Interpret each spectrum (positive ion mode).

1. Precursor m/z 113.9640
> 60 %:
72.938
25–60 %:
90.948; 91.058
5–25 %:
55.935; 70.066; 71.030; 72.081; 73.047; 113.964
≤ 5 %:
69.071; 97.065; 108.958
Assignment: Probably not a sample metabolite as such: iron adduct ion, FeC2H4NO+. (p = 0.97). Elutes at 0.4 min.

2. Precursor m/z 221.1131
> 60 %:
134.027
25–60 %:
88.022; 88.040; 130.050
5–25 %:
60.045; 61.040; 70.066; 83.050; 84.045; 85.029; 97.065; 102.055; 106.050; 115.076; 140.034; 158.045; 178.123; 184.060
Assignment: Likely formula C8H16N2O5 ([M+H]+, ion C8H17N2O5+). A better scan would help confirm this. (p = 0.75). Elutes at 0.4 min.
Annotated peaks: 60.045: C2H6NO+ | 70.066: C4H8N+ | 83.050: C5H7O+ | 84.045: C4H6NO+ | 85.029: C4H5O2+ | 88.040: C3H6NO2+ | 97.065: C6H9O+ | 102.055: C4H8NO2+ | 106.050: C3H8NO3+ | 115.076: C6H11O2+ | 130.050: C5H8NO3+ loss of C3H9NO2 | 140.034: C6H6NO3+ loss of C2H11NO2 | 158.045: C6H8NO4+ loss of C2H9NO

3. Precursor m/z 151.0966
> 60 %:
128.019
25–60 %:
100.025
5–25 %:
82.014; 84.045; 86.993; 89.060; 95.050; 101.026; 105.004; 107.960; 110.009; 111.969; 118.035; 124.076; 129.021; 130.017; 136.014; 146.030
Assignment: The ion is C6H15O4+. Possibly formed in the source. Much of the strong signal is not assigned to this ion. Elutes at 0.4 min.

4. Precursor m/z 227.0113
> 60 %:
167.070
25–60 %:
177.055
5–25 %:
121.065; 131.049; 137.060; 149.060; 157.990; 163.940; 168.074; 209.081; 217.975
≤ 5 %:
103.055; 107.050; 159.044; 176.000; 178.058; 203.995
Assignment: Reads as inorganic or metal-containing ion. A better scan would help confirm this. (p = 0.78). Elutes at 0.4 min.

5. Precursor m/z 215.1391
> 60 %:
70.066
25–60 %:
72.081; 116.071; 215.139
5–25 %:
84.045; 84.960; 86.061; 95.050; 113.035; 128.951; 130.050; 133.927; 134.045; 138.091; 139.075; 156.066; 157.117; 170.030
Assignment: Likely formula C10H18N2O3 ([M+H]+, ion C10H19N2O3+). (p = 0.89). Elutes at 0.4 min.
Annotated peaks: 70.066: C4H8N+ | 72.081: C4H10N+ | 84.045: C4H6NO+ | 86.061: C4H8NO+ | 95.050: C6H7O+ | 113.035: C4H5N2O2+ | 116.071: C5H10NO2+ loss of C5H9NO | 130.050: C5H8NO3+ loss of C5H11N | 138.091: C8H12NO+ loss of C2H7NO2 | 139.075: C8H11O2+ loss of C2H8N2O | 156.066: C7H10NO3+ loss of C3H9N | 215.139: C10H19N2O3+ precursor

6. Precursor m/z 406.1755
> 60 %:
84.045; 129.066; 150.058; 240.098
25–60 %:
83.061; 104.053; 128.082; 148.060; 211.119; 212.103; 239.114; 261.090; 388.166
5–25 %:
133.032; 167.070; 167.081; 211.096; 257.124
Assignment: Tentatively Gln-Gln-Met, CSCCC(NC(=O)C(CCC(N)=O)NC(=O)C(N)CCC(N)=O)C(=O)O or a related isomer (C15H27N5O6S, [M+H]+). Class: Polypeptides. (p = 0.52). Elutes at 0.4 min.
Structure candidates for C15H27N5O6S [M+H]+, most likely first: Gln-Gln-Met, CSCCC(NC(=O)C(CCC(N)=O)NC(=O)C(N)CCC(N)=O)C(=O)O (0.52) | none of these (0.48)
Annotated peaks: 83.061: C4H7N2+ | 84.045: C4H6NO+ | 104.053: C4H10NS+ | 128.082: C5H10N3O+ | 129.066: C5H9N2O2+ | 133.032: C5H9O2S+ | 148.060: C5H10NO4+ | 150.058: C5H12NO2S+ | 167.070: C9H11O3+ | 167.081: C8H11N2O2+ | 211.096: C11H15O4+ | 211.119: C9H15N4O2+ | 212.103: C9H14N3O3+ | 239.114: C10H15N4O3+ | 240.098: C10H14N3O4+ | 261.090: C10H17N2O4S+ | 388.166: C15H26N5O5S+ loss of H2O

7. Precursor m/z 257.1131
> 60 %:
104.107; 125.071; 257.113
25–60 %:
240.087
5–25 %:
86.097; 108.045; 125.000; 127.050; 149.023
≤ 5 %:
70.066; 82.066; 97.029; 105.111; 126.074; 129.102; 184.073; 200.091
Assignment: Tentatively 1-(beta-Ribofuranosyl)-1,4-dihydronicotinamide, NC(=O)C1=CN(C2OC(CO)C(O)C2O)C=CC1 (C11H16N2O5, [M+H]+). (p = 0.52). Elutes at 0.4 min.
Structure candidates for C11H16N2O5 [M+H]+, most likely first: 1-(beta-Ribofuranosyl)-1,4-dihydronicotinamide, NC(=O)C1=CN(C2OC(CO)C(O)C2O)C=CC1 (0.52) | O=C(NC1OC(CO)C(O)C1O)C1=CN=CCC1 (0.04) | none of these (0.44)
Annotated peaks: 82.066: C5H8N+ | 86.097: C5H12N+ | 104.107: C5H14NO+ | 108.045: C6H6NO+ | 125.071: C6H9N2O+ | 127.050: C5H7N2O2+ | 149.023: C8H5O3+ | 200.091: C9H14NO4+ loss of C2H3NO | 240.087: C11H14NO5+ loss of NH3 | 257.113: C11H17N2O5+ precursor

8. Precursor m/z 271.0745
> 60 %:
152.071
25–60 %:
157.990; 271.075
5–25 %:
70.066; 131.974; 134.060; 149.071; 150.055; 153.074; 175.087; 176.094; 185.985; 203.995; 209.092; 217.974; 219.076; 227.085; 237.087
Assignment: Likely formula C11H14N2O4S ([M+H]+, ion C11H15N2O4S+). (p = 0.76). Elutes at 0.4 min.
Structure candidates for C11H14N2O4S [M+H]+, most likely first: Cc1ncc(CO)c(C2NC(C(=O)O)CS2)c1O (0.23) | Cc1ncc(CO)c(C=NC(CS)C(=O)O)c1O (in silico) (0.04) | none of these (0.73)
Annotated peaks: 70.066: C4H8N+ | 131.974: C3H2NO3S+ | 134.060: C8H8NO+ | 149.071: C8H9N2O+ | 150.055: C8H8NO2+ | 152.071: C8H10NO2+ | 175.087: C10H11N2O+ loss of CH4O3S | 176.094: C10H12N2O+• | 209.092: C10H13N2O3+ loss of CH2OS | 219.076: C11H11N2O3+ loss of H4OS | 227.085: C10H15N2O2S+ loss of CO2 | 237.087: C11H13N2O4+ loss of H2S | 271.075: C11H15N2O4S+ precursor

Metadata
Species: Homo sapiens
MS platform: Q Exactive
Study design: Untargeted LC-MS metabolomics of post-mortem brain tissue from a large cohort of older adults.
Material: brain tissue
Project: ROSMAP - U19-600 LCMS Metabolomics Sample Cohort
